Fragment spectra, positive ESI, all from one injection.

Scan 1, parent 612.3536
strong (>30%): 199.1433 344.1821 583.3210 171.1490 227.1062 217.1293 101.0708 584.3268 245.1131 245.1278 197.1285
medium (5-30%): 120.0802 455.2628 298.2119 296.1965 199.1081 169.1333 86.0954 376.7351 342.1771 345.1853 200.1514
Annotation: Fragments with one fitting formula: 101.0708 C4H9N2O+, 86.0954 C5H12N+. Often a marker: 86.0954 (leucine or isoleucine immonium); isomers are possible. No formula scored well. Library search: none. tR 2.9 min.

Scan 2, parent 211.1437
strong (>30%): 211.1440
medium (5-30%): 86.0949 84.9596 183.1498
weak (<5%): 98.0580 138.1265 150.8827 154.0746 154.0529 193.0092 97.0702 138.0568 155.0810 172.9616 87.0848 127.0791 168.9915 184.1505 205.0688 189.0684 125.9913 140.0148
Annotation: Ion formula C11H19N2O2+; adduct and structure open. tR 3.2 min.

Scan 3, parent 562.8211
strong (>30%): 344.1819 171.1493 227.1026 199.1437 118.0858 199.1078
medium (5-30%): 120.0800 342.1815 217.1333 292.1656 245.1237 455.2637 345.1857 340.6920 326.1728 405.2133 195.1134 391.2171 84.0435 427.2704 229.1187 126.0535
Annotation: Fragments with one fitting formula: 118.0858 C5H12NO2+. No formula scored well. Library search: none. tR 2.8 min.

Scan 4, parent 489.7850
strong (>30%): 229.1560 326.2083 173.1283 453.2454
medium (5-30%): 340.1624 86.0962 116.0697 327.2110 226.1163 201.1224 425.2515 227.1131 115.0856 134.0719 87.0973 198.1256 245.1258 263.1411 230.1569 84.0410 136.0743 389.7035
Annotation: Fragments with one fitting formula: 116.0697 C5H10NO2+, 115.0856 C5H11N2O+, 86.0962 C5H12N+. Often a marker: 86.0962 (leucine or isoleucine immonium); isomers are possible. No formula scored well. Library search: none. tR 2.7 min.

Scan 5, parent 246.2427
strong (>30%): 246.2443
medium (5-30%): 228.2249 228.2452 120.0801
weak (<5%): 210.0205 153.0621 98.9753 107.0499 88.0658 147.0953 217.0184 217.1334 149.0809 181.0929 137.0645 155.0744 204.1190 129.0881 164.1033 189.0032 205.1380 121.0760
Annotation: No formula scored well. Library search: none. tR 3.0 min.

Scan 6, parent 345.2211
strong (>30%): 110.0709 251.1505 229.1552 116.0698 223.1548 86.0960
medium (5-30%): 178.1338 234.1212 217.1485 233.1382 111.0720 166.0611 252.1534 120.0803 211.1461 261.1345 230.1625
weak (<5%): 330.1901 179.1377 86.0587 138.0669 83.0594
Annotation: Fragments with one fitting formula: 116.0698 C5H10NO2+, 86.0960 C5H12N+. Often a marker: 86.0960 (leucine or isoleucine immonium); isomers are possible. No formula scored well. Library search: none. tR 2.7 min.

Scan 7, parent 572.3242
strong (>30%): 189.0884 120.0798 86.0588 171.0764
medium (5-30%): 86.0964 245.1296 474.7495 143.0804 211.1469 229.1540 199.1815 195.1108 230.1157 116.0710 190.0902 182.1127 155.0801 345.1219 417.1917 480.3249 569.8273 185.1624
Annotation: Fragments with one fitting formula: 116.0710 C5H10NO2+, 86.0964 C5H12N+, 86.0588 C4H8NO+. Often a marker: 86.0964 (leucine or isoleucine immonium); isomers are possible. No formula scored well. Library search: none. tR 2.8 min.

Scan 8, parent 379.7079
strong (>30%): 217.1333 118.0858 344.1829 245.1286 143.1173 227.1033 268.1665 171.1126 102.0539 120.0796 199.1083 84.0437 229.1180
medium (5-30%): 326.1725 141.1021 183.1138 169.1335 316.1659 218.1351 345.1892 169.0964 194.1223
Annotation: Fragments with one fitting formula: 118.0858 C5H12NO2+, 102.0539 C4H8NO2+, 84.0437 C4H6NO+. Often a marker: 84.0437 (glutamate or glutamine fragment); isomers are possible. No formula scored well. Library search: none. tR 2.7 min.

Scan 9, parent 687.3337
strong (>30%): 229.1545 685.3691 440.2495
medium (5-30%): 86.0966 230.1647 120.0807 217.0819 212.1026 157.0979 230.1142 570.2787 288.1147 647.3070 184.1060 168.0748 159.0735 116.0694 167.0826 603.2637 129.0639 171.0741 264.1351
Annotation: Fragments with one fitting formula: 116.0694 C5H10NO2+, 86.0966 C5H12N+. Often a marker: 86.0966 (leucine or isoleucine immonium); isomers are possible. No formula scored well. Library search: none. tR 2.7 min.

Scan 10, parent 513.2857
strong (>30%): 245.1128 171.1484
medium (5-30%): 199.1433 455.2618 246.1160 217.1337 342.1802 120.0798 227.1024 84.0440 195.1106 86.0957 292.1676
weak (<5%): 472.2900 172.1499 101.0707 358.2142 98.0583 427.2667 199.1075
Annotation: Fragments with one fitting formula: 86.0957 C5H12N+, 84.0440 C4H6NO+. No formula scored well. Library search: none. tR 2.7 min.

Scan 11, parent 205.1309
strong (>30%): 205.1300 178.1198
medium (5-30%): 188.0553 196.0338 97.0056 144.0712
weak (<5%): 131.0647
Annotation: Ion formula C10H18N2NaO+; adduct and structure open. This scan alone may not settle the call. tR 2.8 min.
Annotated peaks: 178.1198 C9H17NNaO+ (loss of HCN) | 205.1300 precursor

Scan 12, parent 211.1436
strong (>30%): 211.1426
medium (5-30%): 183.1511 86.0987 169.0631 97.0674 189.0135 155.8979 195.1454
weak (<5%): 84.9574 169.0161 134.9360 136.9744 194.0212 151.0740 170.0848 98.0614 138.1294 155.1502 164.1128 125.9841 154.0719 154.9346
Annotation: Tentative composition C11H19N2O2+. tR 3.9 min.

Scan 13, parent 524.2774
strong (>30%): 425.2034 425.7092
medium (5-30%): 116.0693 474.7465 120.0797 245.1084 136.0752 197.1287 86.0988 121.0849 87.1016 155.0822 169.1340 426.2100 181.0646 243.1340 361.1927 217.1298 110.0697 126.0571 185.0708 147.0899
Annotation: Fragments with one fitting formula: 169.1340 C9H17N2O+, 121.0849 C5H13O3+, 116.0693 C5H10NO2+. No formula scored well. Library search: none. tR 2.7 min.

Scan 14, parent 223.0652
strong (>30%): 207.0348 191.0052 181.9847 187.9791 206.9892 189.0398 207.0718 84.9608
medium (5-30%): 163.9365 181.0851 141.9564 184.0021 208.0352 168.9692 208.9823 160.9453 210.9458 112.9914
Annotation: Reads as siloxane background ion. This scan alone may not settle the call. tR 3.3 min.

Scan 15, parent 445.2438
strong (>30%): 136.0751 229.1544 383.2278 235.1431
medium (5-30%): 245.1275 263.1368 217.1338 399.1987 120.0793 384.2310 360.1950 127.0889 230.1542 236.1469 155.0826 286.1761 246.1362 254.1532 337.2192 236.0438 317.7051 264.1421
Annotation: Neutral losses: C2H6O to 399.1987. Tentative formulas, best first: C23H33N4O5+ (86% of fragment height). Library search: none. tR 2.8 min.

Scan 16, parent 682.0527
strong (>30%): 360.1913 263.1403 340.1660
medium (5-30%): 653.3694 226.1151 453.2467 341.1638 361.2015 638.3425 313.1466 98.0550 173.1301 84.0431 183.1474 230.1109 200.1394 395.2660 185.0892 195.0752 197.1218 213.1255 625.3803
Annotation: No formula scored well. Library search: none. tR 2.9 min.

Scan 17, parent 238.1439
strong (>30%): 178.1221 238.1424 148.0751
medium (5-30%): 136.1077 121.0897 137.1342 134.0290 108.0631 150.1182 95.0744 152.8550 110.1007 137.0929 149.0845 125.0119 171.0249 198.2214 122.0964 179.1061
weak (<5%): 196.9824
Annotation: Tentative composition C13H20NO3+. tR 3.4 min.
Annotated peaks: 122.0964 C8H12N+ | 148.0751 C9H10NO+ (loss of C4H10O2) | 178.1221 C11H16NO+ (loss of C2H4O2) | 179.1061 C11H15O2+ (loss of C2H5NO) | 238.1424 precursor

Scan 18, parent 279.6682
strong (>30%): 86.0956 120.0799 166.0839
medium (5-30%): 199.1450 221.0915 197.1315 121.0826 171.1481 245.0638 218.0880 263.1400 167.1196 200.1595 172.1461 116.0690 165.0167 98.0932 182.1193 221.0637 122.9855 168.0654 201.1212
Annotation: No formula scored well. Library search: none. tR 2.6 min.

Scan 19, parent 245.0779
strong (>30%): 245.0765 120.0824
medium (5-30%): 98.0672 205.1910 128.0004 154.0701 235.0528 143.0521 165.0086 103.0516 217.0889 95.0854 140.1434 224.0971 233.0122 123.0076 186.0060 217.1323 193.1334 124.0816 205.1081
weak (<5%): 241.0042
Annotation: Fragments with one fitting formula: 95.0854 C7H11+. No formula scored well. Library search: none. tR 3.5 min.

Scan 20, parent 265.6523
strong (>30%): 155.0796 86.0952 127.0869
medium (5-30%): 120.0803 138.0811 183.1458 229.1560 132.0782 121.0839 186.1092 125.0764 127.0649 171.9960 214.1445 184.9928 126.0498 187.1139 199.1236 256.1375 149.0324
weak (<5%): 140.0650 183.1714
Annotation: No formula scored well. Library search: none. tR 2.7 min.

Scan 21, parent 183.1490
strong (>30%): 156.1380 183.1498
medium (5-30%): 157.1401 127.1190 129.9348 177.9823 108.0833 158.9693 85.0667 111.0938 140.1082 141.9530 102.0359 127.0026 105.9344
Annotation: Ion formula C10H19N2O+; adduct and structure open. This scan alone may not settle the call. tR 2.8 min.
Annotated peaks: 156.1380 C9H18NO+ (loss of HCN) | 183.1498 precursor

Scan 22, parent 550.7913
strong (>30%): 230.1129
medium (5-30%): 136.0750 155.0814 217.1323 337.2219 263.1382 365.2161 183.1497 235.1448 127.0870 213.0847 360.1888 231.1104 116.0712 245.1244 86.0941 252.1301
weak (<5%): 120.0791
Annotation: Fragments with one fitting formula: 127.0870 C6H11N2O+, 116.0712 C5H10NO2+. No formula scored well. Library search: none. tR 2.7 min.

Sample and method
Source given for the study: Homo sapiens
Mass spectrometer: maXis
Study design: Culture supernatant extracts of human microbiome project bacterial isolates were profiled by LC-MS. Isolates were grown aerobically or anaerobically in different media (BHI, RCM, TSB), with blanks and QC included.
Run details: material: culture supernatant; extract: SPE, 100% methanol elution; method: C18 reverse phase, positive ESI, maXis Impact HD; strain: Enterococcus faecalis HH22; medium: reinforced clostridial medium; setting: aerobic
Title: HMP cultures full set
Accession: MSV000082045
